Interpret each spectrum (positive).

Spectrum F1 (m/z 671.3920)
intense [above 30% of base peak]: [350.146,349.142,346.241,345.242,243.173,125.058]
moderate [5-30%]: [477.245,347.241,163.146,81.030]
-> [M+H]+ of C38H50N6O5; a weak lead is COc1ccc(C23CCC(CN(C(=O)C4CCC(OC(=O)N5CC(O)C5)CC4)c4nccc(-c5cnn(C(C)C)c5)n4)(CC2)CC3)cc1C or something close to it. tR 357 s.
Fragment ions: 125.058 C5H7N3O+•; 346.241 C24H30N2+•; 347.241 C14H31N6O4+; 350.146 C15H20N5O5+; 477.245 C33H33O3+ loss of C5H18N6O2

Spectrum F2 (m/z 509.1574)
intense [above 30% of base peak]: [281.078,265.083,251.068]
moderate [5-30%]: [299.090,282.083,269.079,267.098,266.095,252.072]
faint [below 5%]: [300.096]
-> Ion C29H26NaO7+, likely [M+Na]+ of C29H26O7; structure open. A better scan would help confirm this. tR 358 s.
Fragment ions: 251.068 C14H12NaO3+; 265.083 C15H14NaO3+; 267.098 C15H16NaO3+; 269.079 C14H14NaO4+; 281.078 C15H14NaO4+

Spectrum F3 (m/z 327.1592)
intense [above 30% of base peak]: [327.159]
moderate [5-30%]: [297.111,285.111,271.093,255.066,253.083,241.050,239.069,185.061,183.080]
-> Ion formula C20H23O4+; adduct and structure open. A better scan would help confirm this. tR 358 s.

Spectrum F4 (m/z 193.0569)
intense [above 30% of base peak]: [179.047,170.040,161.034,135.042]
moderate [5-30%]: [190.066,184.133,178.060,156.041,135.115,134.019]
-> Not annotated. tR 361 s.

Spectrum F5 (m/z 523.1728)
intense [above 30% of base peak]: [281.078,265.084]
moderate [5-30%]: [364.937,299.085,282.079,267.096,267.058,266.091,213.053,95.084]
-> Ion C30H28NaO7+, likely [M+Na]+ of C30H28O7; structure open. A better scan would help confirm this. tR 362 s.
Fragment ions: 213.053 C11H10NaO3+; 265.084 C15H14NaO3+; 266.091 C15H15NaO3+•; 281.078 C15H14NaO4+

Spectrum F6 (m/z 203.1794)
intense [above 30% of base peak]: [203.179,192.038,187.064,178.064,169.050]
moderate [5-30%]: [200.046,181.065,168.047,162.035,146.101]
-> Tentative composition C15H23+. Much of the strong signal is not assigned to this ion. tR 362 s.

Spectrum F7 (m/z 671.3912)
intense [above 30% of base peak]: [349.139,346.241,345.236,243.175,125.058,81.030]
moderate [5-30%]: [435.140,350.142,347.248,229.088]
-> Tentative composition C38H51N6O5+. tR 362 s.
Fragment ions: 229.088 C17H11N+•; 243.175 C17H23O+; 346.241 C24H30N2+•; 347.248 C24H31N2+; 349.139 C18H17N6O2+; 435.140 C21H19N6O5+

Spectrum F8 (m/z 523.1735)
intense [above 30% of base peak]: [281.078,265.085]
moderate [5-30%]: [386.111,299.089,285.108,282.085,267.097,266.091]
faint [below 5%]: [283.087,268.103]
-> Ion C30H28NaO7+, likely [M+Na]+ of C30H28O7; structure open. A better scan would help confirm this. tR 363 s.
Fragment ions: 281.078 C15H14NaO4+; 299.089 C15H16NaO5+

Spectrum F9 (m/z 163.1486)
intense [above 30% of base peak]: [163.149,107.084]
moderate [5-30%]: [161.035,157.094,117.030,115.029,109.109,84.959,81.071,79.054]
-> Ion formula C12H19+; adduct and structure open. A better scan would help confirm this. tR 363 s.

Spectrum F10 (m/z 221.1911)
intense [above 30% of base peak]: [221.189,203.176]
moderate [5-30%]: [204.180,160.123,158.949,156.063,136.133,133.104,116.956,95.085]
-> Ion formula C15H25O+; adduct and structure open. A better scan would help confirm this. Much of the strong signal is not assigned to this ion. tR 363 s.

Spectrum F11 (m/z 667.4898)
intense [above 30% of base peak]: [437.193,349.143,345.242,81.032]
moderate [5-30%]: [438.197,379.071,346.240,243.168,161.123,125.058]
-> Tentative composition C40H68NaO6+. A better scan would help confirm this. tR 364 s.

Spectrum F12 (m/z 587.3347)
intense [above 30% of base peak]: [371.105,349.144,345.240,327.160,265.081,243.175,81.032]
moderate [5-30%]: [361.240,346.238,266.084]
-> Tentative composition C35H48NaO6+. A better scan would help confirm this. tR 365 s.

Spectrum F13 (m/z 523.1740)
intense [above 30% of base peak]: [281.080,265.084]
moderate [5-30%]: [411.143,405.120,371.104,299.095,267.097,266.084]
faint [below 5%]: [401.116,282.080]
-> Tentative composition C30H28NaO7+. A better scan would help confirm this. tR 365 s.
Fragment ions: 265.084 C15H14NaO3+; 281.080 C17H13O4+; 371.104 C25H16NaO2+ loss of C5H12O5

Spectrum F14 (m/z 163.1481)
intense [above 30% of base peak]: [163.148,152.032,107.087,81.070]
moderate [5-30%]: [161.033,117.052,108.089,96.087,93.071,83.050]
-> Ion formula C12H19+; adduct and structure open. A better scan would help confirm this. tR 365 s.

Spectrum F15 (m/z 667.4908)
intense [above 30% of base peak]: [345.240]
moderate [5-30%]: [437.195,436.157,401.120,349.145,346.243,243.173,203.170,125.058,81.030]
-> Tentative composition C40H68NaO6+. tR 366 s.
Fragment ions: 81.030 C3H6NaO+; 125.058 C5H10NaO2+; 243.173 C15H24NaO+; 345.240 C20H34NaO3+

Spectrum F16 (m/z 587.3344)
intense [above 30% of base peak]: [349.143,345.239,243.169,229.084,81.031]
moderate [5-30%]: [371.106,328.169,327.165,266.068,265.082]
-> Ion C35H48NaO6+, likely [M+Na]+ of C35H48O6; structure open. tR 366 s.
Fragment ions: 81.031 C3H6NaO+; 229.084 C12H14NaO3+; 328.169 C20H24O4+•; 345.239 C20H34NaO3+

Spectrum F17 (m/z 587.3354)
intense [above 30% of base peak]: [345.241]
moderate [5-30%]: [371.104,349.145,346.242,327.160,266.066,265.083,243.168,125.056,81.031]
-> Ion C35H48NaO6+, likely [M+Na]+ of C35H48O6; structure open. tR 366 s.
Fragment ions: 81.031 C3H6NaO+; 265.083 C15H14NaO3+; 327.160 C20H23O4+; 349.145 C22H21O4+

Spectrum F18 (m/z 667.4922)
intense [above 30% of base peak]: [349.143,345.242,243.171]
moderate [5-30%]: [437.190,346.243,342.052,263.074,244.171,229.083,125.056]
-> Tentative composition C40H68NaO6+. A better scan would help confirm this. tR 367 s.

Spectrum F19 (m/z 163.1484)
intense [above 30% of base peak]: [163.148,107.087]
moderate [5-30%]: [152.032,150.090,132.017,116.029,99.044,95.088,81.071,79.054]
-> Ion formula C12H19+; adduct and structure open. A better scan would help confirm this. tR 369 s.

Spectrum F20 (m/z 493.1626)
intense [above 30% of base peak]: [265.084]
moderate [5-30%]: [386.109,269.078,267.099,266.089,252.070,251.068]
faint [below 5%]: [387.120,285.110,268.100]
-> Ion C29H26NaO6+, likely [M+Na]+ of C29H26O6; structure open. tR 371 s.
Fragment ions: 251.068 C14H12NaO3+; 265.084 C15H14NaO3+; 267.099 C15H16NaO3+; 269.078 C14H14NaO4+; 285.110 C15H18NaO4+

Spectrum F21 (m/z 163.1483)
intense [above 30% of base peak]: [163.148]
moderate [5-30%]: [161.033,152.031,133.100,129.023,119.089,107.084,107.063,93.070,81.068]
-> Tentative composition C12H19+. tR 372 s.

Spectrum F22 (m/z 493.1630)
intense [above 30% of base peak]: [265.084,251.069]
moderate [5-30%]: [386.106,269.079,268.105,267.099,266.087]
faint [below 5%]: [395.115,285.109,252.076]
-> Ion C29H26NaO6+, likely [M+Na]+ of C29H26O6; structure open. Class: Coumarins and derivatives. tR 373 s.
Fragment ions: 265.084 C15H14NaO3+; 267.099 C15H16NaO3+; 269.079 C14H14NaO4+

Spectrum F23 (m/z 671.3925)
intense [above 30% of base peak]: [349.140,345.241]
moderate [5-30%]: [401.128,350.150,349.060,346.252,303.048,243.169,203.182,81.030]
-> Tentative composition C38H51N6O5+. tR 373 s.
Fragment ions: 303.048 C11H7N6O5+; 345.241 C18H29N6O+; 346.252 C25H32N+; 349.140 C18H17N6O2+; 350.150 C20H20N3O3+

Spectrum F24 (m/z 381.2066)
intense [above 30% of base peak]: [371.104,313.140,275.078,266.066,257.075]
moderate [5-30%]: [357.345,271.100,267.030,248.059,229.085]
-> No confident match or formula. tR 373 s.

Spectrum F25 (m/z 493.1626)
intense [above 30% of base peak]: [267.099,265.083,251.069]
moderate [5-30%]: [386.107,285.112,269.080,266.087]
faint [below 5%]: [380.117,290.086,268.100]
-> Ion C29H26NaO6+, likely [M+Na]+ of C29H26O6; structure open. Class: Coumarins and derivatives. tR 374 s.
Fragment ions: 251.069 C14H12NaO3+; 265.083 C15H14NaO3+; 267.099 C15H16NaO3+; 285.112 C17H17O4+

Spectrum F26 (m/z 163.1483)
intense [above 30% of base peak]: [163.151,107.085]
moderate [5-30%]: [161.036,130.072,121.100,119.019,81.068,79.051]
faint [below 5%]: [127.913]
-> Neutral losses: C4H8 to 107.085. By mass alone: 107.085 C8H11+. Candidate ion formulas, none certain: C12H19+ (score 0.12, explains 25%). tR 374 s.

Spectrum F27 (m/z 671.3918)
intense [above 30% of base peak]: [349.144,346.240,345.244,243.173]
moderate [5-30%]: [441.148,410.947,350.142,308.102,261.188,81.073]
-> Tentative composition C38H51N6O5+. tR 376 s.
Fragment ions: 345.244 C22H33O3+; 346.240 C21H32NO3+

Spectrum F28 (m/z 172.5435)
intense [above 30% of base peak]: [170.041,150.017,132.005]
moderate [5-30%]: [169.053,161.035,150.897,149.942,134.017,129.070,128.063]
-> Unassigned. tR 377 s.

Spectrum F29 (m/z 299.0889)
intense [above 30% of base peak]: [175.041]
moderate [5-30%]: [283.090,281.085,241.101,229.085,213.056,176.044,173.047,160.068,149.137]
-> Tentative composition C15H16NaO5+. Much of the strong signal is not assigned to this ion. tR 378 s.

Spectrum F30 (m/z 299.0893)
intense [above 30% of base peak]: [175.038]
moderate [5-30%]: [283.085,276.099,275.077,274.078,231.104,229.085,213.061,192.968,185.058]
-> Tentative composition C15H16NaO5+. Much of the strong signal is not assigned to this ion. tR 380 s.

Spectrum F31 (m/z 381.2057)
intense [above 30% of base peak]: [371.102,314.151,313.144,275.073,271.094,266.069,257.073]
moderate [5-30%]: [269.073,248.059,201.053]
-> Neutral losses: C5H8 to 313.144. tR 380 s.

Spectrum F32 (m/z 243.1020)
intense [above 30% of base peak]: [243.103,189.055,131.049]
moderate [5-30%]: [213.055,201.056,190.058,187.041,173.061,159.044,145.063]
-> Ion formula C15H15O3+; adduct and structure open. Class: Coumarins and derivatives. A better scan would help confirm this. tR 381 s.
Fragment ions: 131.049 C9H7O+ loss of C6H8O2; 159.044 C10H7O2+ loss of C5H8O; 189.055 C11H9O3+ loss of C4H6; 213.055 C13H9O3+ loss of C2H6; 243.103 C15H15O3+ precursor

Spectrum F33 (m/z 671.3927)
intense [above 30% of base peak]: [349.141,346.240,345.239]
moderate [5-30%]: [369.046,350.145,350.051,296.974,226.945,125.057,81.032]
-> [M+H]+ of C38H50N6O5; a weak lead is COc1ccc(C23CCC(CN(C(=O)C4CCC(OC(=O)N5CC(O)C5)CC4)c4nccc(-c5cnn(C(C)C)c5)n4)(CC2)CC3)cc1C or something close to it. A better scan would help confirm this. tR 384 s.
Fragment ions: 81.032 C3H3N3+•; 346.240 C24H30N2+•; 349.141 C18H17N6O2+

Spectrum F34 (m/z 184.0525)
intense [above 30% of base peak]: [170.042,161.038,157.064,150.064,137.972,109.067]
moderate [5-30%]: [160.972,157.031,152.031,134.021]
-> Neutral losses: H2S to 150.064. tR 385 s.

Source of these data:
Organism or sample type: Citrus sinensis
MS platform: maXis 4G
Preparation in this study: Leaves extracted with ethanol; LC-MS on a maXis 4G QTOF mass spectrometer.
Extract: ethanol
Method: maXis 4G LC-MS
Material: leaf
Study: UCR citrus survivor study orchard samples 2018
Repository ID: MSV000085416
